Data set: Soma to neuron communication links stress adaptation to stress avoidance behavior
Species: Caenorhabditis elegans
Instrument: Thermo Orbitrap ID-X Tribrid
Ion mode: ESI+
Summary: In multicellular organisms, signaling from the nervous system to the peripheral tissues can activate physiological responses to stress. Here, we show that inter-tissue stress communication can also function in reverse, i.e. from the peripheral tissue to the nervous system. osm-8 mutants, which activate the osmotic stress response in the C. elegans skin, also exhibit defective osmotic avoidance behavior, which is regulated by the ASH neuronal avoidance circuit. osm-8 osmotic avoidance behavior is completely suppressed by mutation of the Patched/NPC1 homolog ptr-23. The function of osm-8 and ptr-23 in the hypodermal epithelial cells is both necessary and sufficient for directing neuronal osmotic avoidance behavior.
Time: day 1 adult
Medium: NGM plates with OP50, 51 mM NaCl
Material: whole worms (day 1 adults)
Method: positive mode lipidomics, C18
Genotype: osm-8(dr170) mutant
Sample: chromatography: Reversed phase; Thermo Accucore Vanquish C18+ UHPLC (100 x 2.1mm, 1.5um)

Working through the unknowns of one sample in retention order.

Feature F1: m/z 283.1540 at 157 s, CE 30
strong (>30%): 95.086 [C7H11+] 104.992 123.081 [C8H11O+]
Assignment: Ion formula probably C15H23O5+. The spectrum may be mixed.

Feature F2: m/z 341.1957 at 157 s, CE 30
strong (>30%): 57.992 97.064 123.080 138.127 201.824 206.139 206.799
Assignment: Ion formula probably C18H29O6+. This scan alone may not settle the call. Much of the strong signal is not assigned to this ion. The spectrum may be mixed.

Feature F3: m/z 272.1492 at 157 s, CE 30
strong (>30%): 111.044 [C6H7O2+] 133.147 167.107 [C10H15O2+] 209.115 254.285 255.122 [C13H19O5+]
medium (5-30%): 65.957
Assignment: Likely formula C13H18O5 ([M+NH4]+, ion C13H22NO5+). This scan alone may not settle the call. The spectrum may be mixed.

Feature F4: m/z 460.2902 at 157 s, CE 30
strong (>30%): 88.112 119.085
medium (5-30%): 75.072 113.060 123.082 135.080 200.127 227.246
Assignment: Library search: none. Candidate ion formulas, none certain: C23H42NO8+, score 0.79. Assuming C23H42NO8+: peaks explained: 200.127 C10H18NO3+, 135.080 C9H11O+, 119.085 C9H11+, 113.060 C6H9O2+. The spectrum may be mixed.

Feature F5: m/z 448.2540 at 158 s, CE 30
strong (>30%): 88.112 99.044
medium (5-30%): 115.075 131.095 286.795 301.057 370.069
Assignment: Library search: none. Formula: undetermined. Fragments with one fitting formula: 115.075 C6H11O2+, 99.044 C5H7O2+, 88.112 C5H14N+. The spectrum may be mixed.

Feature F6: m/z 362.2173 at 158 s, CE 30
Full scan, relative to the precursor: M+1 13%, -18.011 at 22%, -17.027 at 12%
strong (>30%): 85.064 [C5H9O+] 97.065 [C6H9O+] 99.044 [C5H7O2+] 101.060 [C5H9O2+] 113.059 [C6H9O2+] 115.075 [C6H11O2+] 157.087 261.865
Assignment: Likely formula C17H28O7 ([M+NH4]+, ion C17H32NO7+).
Chance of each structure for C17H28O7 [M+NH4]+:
[6-oxo-6-(2-prop-2-enoyloxyethoxy)hexyl] 6-hydroxyhexanoate, C=CC(=O)OCCOC(=O)CCCCCOC(=O)CCCCCO: 0.11
C=CC(=O)OCCCOC(C1COC(C)(C)O1)C1COC(C)(C)O1: 0.04
not listed: 0.85

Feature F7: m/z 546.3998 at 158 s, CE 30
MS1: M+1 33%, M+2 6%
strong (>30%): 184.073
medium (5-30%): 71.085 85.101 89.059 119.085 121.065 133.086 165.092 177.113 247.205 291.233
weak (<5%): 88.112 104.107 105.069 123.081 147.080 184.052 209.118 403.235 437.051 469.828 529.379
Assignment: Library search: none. Formula: undetermined. Fragments with one fitting formula: 133.086 C6H13O3+, 121.065 C8H9O+, 119.085 C9H11+, 89.059 C4H9O2+, 85.101 C6H13+, 71.085 C5H11+. Often a marker: 133.086 (polyethylene glycol unit), 89.059 (polyethylene glycol unit); isomers are possible.

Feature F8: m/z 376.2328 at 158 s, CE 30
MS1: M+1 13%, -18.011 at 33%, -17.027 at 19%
strong (>30%): 78.033 [C5H4N+] 88.112 [C5H14N+] 91.868 113.059 [C6H9O2+] 115.075 [C6H11O2+] 243.962 264.175
Assignment: The ion is C18H34NO7+. This scan alone may not settle the call.

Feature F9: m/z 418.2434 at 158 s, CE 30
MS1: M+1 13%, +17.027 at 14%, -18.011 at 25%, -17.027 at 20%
strong (>30%): 88.112 [C5H14N+] 97.064 [C6H9O+] 99.044 [C5H7O2+] 103.043 280.785 308.163
Assignment: Ion formula probably C20H36NO8+. This scan alone may not settle the call.

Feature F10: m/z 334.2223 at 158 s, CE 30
strong (>30%): 55.054 [C4H7+] 97.065 [C6H9O+] 99.044 [C5H7O2+] 101.060 [C5H9O2+] 111.080 [C7H11O+] 113.059 [C6H9O2+] 115.075 [C6H11O2+] 123.080 [C8H11O+] 135.168 169.087
medium (5-30%): 109.064 [C7H9O+] 148.014 149.060 [C9H9O2+]
Assignment: Likely formula C16H28O6 ([M+NH4]+, ion C16H32NO6+). The spectrum may be mixed.

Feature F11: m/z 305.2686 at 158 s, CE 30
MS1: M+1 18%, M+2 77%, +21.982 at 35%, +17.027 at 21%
strong (>30%): 71.085 [C5H11+] 85.101 [C6H13+] 89.060 96.864
Assignment: Likely formula C17H36O4 ([M+H]+, ion C17H37O4+).
Chance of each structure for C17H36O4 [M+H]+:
2-[2-(2-undecoxyethoxy)ethoxy]ethanol, CCCCCCCCCCCOCCOCCOCCO: 0.26
not listed: 0.74

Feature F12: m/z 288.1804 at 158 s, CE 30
strong (>30%): 106.086 [C4H12NO2+] 227.201 270.280
medium (5-30%): 60.044 [C2H6NO+] 88.076 [C4H10NO+] 97.877 218.920
Assignment: Ion formula probably C14H26NO5+. The spectrum may be mixed.

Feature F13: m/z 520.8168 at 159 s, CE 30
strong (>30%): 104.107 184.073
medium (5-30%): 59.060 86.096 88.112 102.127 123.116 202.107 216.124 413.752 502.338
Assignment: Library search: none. Formula: undetermined. Fragments with one fitting formula: 104.107 C5H14NO+, 102.127 C6H16N+, 88.112 C5H14N+, 86.096 C5H12N+, 59.060 C2H7N2+. Often a marker: 104.107 (choline); isomers are possible. The spectrum may be mixed.

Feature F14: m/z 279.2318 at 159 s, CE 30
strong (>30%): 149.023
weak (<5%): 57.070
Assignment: The ion is C18H31O2+. This scan alone may not settle the call. Much of the strong signal is not assigned to this ion. The spectrum may be mixed.

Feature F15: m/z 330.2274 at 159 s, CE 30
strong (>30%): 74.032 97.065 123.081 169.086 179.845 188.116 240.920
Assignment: Ion formula probably C17H32NO5+. Much of the strong signal is not assigned to this ion. The spectrum may be mixed.
